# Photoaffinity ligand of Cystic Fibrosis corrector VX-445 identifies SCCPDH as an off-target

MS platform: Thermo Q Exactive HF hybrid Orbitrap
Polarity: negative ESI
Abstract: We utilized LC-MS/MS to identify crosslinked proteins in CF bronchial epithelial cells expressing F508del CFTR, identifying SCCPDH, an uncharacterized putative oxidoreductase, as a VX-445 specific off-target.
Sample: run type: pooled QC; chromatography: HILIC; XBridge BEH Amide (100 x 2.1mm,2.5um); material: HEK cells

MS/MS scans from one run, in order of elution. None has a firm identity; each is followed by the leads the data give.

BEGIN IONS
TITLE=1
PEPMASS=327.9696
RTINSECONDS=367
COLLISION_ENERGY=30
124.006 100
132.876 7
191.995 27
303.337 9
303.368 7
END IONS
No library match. Ranked ion formulas (unconfirmed): C10H6N3O6S2- (score 0.37, explains 65%).

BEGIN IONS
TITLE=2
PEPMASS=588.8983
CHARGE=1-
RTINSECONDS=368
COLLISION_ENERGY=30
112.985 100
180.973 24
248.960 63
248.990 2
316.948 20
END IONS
Likely inorganic or metal-containing ion.

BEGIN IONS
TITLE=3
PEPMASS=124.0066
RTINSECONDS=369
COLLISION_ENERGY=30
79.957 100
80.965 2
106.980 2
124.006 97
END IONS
Likely inorganic or metal-containing ion.

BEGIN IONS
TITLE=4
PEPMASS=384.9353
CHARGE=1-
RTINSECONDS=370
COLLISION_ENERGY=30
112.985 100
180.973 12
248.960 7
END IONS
Likely salt cluster ion: C6O6F9Na2-.

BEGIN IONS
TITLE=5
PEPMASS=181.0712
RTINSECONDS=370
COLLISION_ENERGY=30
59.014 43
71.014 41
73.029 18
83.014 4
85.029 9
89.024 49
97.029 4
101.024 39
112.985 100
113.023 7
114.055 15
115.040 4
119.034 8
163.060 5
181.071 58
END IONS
[M-H]- of C6H14O6; probably Mannitol, OCC(O)C(O)C(O)C(O)CO or a near isomer. Likely class: Organooxygen compounds. The spectrum may be mixed.
Assigned peaks: 59.014 C2H3O2- (loss of C4H10O4); 71.014 C3H3O2- (loss of C3H10O4); 73.029 C3H5O2- (loss of C3H8O4); 85.029 C4H5O2- (loss of C2H8O4); 89.024 C3H5O3- (loss of C3H8O3); 97.029 C5H5O2- (loss of CH8O4); 101.024 C4H5O3- (loss of C2H8O3); 113.023 C5H5O3- (loss of CH8O3); 119.034 C4H7O4- (loss of C2H6O2); 163.060 C6H11O5- (loss of H2O); 181.071 C6H13O6- (precursor)
Candidates for C6H14O6 [M-H]-, with the chance of each: Mannitol, OCC(O)C(O)C(O)C(O)CO: 0.80; other: 0.20

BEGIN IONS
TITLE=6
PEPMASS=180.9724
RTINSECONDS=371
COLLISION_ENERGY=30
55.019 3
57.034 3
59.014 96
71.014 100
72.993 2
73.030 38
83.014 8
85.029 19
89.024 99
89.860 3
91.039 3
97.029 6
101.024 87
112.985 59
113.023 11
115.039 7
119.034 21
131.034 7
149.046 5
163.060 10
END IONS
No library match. Ranked ion formulas (unconfirmed): C4H6O4PS- (score 0.13, explains 64%).

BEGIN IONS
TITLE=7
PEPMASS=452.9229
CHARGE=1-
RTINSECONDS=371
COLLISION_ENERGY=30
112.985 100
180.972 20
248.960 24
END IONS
Likely inorganic or metal-containing ion.

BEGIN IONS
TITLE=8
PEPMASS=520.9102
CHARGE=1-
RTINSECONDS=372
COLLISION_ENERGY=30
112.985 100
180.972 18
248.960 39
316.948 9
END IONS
Likely inorganic or metal-containing ion.

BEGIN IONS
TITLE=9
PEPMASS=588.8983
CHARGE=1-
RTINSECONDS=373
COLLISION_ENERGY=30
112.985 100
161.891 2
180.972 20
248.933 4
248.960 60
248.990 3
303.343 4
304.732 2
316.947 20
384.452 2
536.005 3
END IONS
Likely inorganic or metal-containing ion.

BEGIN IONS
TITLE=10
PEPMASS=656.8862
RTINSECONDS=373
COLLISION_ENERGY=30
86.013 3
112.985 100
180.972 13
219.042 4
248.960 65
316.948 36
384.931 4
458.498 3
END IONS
Likely inorganic or metal-containing ion.

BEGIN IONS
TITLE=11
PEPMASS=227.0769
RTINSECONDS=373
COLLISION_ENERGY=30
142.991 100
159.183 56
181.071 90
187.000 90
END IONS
Ion formula probably C7H15O8-. Some main peaks are unassigned, so the spectrum may be mixed.

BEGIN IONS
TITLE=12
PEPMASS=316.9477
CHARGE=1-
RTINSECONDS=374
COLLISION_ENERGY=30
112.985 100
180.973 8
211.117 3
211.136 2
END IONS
Likely inorganic or metal-containing ion.

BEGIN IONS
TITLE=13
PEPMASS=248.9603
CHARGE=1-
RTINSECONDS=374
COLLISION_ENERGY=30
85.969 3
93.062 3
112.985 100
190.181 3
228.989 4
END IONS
Likely inorganic or metal-containing ion.

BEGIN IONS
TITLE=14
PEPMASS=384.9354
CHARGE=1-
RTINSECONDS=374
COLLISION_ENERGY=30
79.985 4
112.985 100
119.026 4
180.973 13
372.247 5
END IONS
Likely inorganic or metal-containing ion.

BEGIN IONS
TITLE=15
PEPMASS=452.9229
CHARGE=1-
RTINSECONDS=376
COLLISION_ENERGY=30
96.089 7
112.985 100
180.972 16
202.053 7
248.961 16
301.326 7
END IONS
Likely inorganic or metal-containing ion.

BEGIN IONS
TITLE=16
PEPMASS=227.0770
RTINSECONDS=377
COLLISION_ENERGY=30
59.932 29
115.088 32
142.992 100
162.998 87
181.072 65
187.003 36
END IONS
The ion is C7H15O8-. Some main peaks are unassigned, so the spectrum may be mixed.
